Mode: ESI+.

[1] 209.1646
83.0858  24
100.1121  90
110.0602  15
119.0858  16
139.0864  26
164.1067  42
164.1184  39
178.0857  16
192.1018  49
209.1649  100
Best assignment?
Fragments with one fitting formula: 119.0858 C9H11+, 100.1121 C6H14N+, 83.0858 C6H11+. It comes off at 2.9 min.

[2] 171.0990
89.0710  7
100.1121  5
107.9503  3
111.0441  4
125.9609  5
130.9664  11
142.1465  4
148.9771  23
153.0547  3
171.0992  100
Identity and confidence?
Not annotated. It comes off at 3.0 min.

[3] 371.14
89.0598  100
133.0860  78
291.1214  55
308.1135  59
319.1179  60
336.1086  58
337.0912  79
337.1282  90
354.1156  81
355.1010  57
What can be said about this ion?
Likely calcium adduct ion: CaC13H31O7S+. It comes off at 3.0 min.

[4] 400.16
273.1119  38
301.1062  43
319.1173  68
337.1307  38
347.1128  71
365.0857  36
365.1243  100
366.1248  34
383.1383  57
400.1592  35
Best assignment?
No annotation. It comes off at 3.0 min.

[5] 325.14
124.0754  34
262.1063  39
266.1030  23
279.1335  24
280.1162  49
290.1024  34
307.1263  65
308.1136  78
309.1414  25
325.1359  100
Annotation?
Likely calcium adduct ion: CaC12H26N2O4Na+. It comes off at 3.0 min.

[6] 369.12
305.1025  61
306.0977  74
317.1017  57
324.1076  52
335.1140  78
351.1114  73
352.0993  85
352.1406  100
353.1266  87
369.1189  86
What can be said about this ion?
Likely metal adduct ion. It comes off at 3.0 min.

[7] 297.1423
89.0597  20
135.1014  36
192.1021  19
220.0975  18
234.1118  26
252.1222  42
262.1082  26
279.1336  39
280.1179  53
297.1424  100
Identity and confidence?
Fragments with one fitting formula: 135.1014 C6H15O3+, 89.0597 C4H9O2+. Often a marker: 89.0597 (polyethylene glycol unit); isomers are possible. It comes off at 3.0 min.

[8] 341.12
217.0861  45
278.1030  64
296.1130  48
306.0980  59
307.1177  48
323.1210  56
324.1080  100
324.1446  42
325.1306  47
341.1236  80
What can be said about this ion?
Likely calcium adduct ion: CaC14H25N2O3S+. It comes off at 3.0 min.

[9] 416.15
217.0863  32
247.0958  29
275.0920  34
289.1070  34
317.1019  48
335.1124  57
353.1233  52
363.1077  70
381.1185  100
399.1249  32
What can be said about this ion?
No confident match or formula. It comes off at 3.0 min.

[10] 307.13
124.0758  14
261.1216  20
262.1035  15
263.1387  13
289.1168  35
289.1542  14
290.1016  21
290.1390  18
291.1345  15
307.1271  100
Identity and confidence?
Unassigned. It comes off at 3.0 min.

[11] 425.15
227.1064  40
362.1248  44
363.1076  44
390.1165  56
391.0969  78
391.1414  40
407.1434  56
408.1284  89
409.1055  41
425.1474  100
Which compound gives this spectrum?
Likely metal adduct ion. It comes off at 3.0 min.

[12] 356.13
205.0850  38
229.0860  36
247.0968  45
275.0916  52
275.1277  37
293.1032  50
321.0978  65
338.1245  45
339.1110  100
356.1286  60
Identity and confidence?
Likely metal adduct ion. It comes off at 3.0 min.

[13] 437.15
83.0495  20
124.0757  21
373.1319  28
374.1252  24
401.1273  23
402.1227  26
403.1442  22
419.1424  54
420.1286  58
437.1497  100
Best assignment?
No annotation. It comes off at 3.0 min.

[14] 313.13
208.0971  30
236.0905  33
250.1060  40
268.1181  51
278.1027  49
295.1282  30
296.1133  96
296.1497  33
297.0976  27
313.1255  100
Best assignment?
Likely calcium adduct ion: CaC12H23N3O4+. It comes off at 3.1 min.

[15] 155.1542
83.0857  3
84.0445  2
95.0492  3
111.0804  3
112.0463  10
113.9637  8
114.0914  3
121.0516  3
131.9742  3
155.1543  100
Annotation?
Fragments with one fitting formula: 83.0857 C6H11+. It comes off at 3.1 min.

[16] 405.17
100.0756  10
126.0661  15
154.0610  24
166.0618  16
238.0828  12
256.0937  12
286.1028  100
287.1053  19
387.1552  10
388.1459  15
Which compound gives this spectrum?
No annotation. It comes off at 3.1 min.

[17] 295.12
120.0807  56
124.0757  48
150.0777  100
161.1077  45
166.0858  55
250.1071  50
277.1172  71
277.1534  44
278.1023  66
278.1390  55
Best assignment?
Fragments with one fitting formula: 120.0807 C8H10N+. Often a marker: 120.0807 (phenylalanine immonium); isomers are possible. It comes off at 3.1 min.

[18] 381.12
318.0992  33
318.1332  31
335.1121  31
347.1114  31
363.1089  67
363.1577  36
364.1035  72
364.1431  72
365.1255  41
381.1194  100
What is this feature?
Likely metal adduct ion. It comes off at 3.1 min.

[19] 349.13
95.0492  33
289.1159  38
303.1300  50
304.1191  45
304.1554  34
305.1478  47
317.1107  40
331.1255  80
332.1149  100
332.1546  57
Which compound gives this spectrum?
No annotation. It comes off at 3.1 min.

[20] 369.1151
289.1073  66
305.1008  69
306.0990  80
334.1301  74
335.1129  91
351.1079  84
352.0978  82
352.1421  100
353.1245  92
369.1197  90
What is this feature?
Likely calcium adduct ion: CaC15H25N2O4S+. It comes off at 3.1 min.

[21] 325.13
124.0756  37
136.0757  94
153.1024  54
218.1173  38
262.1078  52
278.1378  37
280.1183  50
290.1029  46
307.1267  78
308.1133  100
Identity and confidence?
Likely calcium adduct ion: CaC13H26O5Na+. It comes off at 3.1 min.

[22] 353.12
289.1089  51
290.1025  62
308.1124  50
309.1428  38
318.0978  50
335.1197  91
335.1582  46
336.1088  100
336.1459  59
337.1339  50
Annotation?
Unknown. It comes off at 3.1 min.

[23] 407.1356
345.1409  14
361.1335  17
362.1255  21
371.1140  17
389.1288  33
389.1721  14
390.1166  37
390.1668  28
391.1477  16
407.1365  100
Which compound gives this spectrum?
Unknown. It comes off at 3.1 min.

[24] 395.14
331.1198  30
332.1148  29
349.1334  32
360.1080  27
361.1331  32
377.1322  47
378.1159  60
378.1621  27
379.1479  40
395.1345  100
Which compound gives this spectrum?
No confident match or formula. It comes off at 3.1 min.

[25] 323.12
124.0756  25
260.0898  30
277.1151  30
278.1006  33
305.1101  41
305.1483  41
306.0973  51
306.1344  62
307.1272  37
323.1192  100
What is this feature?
Unassigned. It comes off at 3.1 min.

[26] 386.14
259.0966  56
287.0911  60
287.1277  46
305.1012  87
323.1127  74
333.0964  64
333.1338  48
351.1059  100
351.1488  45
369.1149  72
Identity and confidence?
Likely calcium adduct ion: CaC17H29NO4Cl+. It comes off at 3.2 min.

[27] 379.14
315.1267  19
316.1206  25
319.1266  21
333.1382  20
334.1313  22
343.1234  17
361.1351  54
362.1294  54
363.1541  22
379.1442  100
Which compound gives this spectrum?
Not annotated. It comes off at 3.2 min.

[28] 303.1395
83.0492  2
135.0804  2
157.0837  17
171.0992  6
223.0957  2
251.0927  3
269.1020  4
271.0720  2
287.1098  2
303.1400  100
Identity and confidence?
No annotation. It comes off at 3.2 min.

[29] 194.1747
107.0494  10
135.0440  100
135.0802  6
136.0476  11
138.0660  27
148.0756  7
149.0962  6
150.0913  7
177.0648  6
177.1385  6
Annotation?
No confident match or formula. It comes off at 3.2 min.

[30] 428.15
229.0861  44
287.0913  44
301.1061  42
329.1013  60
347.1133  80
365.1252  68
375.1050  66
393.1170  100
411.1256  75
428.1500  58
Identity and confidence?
Likely calcium adduct ion: CaC14H32N2O8S+. It comes off at 3.2 min.

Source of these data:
Source given for the study: environmental samples
Acquired on: Q Exactive
Preparation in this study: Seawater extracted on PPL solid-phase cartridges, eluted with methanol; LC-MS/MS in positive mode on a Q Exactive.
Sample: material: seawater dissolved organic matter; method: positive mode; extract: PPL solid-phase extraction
Project: Marine DOM Hawaii K-Bay Survey
Keywords: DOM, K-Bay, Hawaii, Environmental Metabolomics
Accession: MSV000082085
